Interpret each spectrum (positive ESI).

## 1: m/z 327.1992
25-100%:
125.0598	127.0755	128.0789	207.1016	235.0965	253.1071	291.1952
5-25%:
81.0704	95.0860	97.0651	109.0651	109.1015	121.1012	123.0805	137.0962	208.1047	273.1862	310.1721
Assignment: Tentative formulas, best first: C18H31O3S+ 0.47. Small ions: 127.0755 C7H11O2+, 109.1015 C8H13+, 109.0651 C7H9O+, 97.0651 C6H9O+, 95.0860 C7H11+, 81.0704 C6H9+. Observed at 9.1 min.

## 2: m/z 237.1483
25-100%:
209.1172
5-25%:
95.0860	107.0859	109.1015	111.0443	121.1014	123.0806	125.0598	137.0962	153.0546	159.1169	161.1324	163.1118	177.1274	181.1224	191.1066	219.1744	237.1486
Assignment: Ion formula C14H21O3+; adduct and structure open. A better scan would help confirm this. Estimated probability 0.98. Observed at 9.3 min.
Peak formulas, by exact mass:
m/z 95.0860 C7H11+ loss of C7H10O3
m/z 107.0859 C8H11+ loss of C6H10O3
m/z 109.1015 C8H13+ loss of C6H8O3
m/z 111.0443 C6H7O2+ loss of C8H14O
m/z 125.0598 C7H9O2+ loss of C7H12O
m/z 153.0546 C8H9O3+ loss of C6H12
m/z 159.1169 C12H15+ loss of C2H6O3
m/z 161.1324 C12H17+ loss of C2H4O3
m/z 163.1118 C11H15O+ loss of C3H6O2
m/z 177.1274 C12H17O+ loss of C2H4O2
m/z 181.1224 C11H17O2+ loss of C3H4O
m/z 191.1066 C12H15O2+ loss of C2H6O
m/z 209.1172 C12H17O3+ loss of C2H4
m/z 237.1486 C14H21O3+ precursor

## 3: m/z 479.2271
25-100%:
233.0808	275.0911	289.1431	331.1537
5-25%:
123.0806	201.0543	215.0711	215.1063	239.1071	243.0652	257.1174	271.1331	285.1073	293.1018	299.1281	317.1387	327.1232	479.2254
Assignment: Tentative formulas, best first: C25H35O9+ 0.86. If right, neutral C25H34O9, [M+H]+. Assuming C25H35O9+: main product ions: 331.1537 C19H23O5+, 317.1387 C18H21O5+, 299.1281 C18H19O4+, 293.1018 C15H17O6+, 289.1431 C17H21O4+, 275.0911 C15H15O5+, 271.1331 C17H19O3+, 257.1174 C16H17O3+, 243.0652 C14H11O4+, 239.1071 C16H15O2+, 233.0808 C13H13O4+, 215.1063 C14H15O2+, 215.0711 C13H11O3+, 201.0543 C12H9O3+. Observed at 9.3 min.

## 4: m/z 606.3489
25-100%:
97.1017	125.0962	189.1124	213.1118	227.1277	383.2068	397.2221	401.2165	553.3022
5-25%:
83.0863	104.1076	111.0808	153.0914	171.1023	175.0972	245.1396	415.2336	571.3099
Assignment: Tentative composition C29H52NO12+. Observed at 9.4 min.
Peak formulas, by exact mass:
m/z 83.0863 C6H11+
m/z 97.1017 C7H13+
m/z 111.0808 C7H11O+
m/z 125.0962 C8H13O+
m/z 153.0914 C9H13O2+
m/z 171.1023 C9H15O3+
m/z 175.0972 C8H15O4+
m/z 189.1124 C9H17O4+
m/z 213.1118 C11H17O4+
m/z 227.1277 C12H19O4+
m/z 245.1396 C12H21O5+
m/z 383.2068 C20H31O7+
m/z 397.2221 C21H33O7+
m/z 401.2165 C20H33O8+
m/z 415.2336 C21H35O8+ loss of C8H17NO4
m/z 553.3022 C29H45O10+ loss of 2 H2O + NH3

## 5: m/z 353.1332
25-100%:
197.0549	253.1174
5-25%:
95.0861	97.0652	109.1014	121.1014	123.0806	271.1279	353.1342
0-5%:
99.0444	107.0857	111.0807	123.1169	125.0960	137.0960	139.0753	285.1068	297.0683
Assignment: Small ions: 109.1014 C8H13+, 97.0652 C6H9O+, 95.0861 C7H11+. Observed at 9.5 min.

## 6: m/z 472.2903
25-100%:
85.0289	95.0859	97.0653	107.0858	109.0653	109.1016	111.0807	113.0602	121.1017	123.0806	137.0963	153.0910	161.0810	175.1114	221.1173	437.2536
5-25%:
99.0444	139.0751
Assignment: C24H42NO8+; most likely C24H38O8 as [M+NH4]+. No structure assigned. Estimated probability 0.81. Observed at 9.5 min.
Peak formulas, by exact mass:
m/z 85.0289 C4H5O2+
m/z 95.0859 C7H11+
m/z 97.0653 C6H9O+
m/z 99.0444 C5H7O2+
m/z 107.0858 C8H11+
m/z 109.0653 C7H9O+
m/z 109.1016 C8H13+
m/z 111.0807 C7H11O+
m/z 113.0602 C6H9O2+
m/z 153.0910 C9H13O2+
m/z 161.0810 C7H13O4+
m/z 175.1114 C12H15O+
m/z 221.1173 C13H17O3+
m/z 437.2536 C24H37O7+ loss of H2O + NH3

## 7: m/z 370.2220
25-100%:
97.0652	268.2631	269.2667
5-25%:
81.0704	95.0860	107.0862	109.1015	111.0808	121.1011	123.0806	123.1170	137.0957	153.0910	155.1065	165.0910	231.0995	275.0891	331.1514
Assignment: Tentative composition C19H32NO6+. The call may need more than this one scan. Some main peaks are unassigned, so the spectrum may be mixed. Observed at 9.6 min.

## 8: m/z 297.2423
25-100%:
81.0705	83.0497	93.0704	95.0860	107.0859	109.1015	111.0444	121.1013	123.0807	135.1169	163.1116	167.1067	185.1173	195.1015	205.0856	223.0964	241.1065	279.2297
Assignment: Ion formula C18H33O3+; adduct and structure open. This ion alone may not settle the call. Estimated probability 0.97. Observed at 9.6 min.
Peak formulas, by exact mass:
m/z 81.0705 C6H9+
m/z 83.0497 C5H7O+
m/z 93.0704 C7H9+
m/z 95.0860 C7H11+
m/z 107.0859 C8H11+ loss of C10H22O3
m/z 109.1015 C8H13+ loss of C10H20O3
m/z 111.0444 C6H7O2+ loss of C12H26O
m/z 135.1169 C10H15+ loss of C8H18O3
m/z 163.1116 C11H15O+ loss of C7H18O2
m/z 167.1067 C10H15O2+ loss of C8H18O
m/z 185.1173 C10H17O3+ loss of C8H16

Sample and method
Mass spectrometer: Q Exactive
Run type: blank
Method: IODA acquisition, positive mode
Project: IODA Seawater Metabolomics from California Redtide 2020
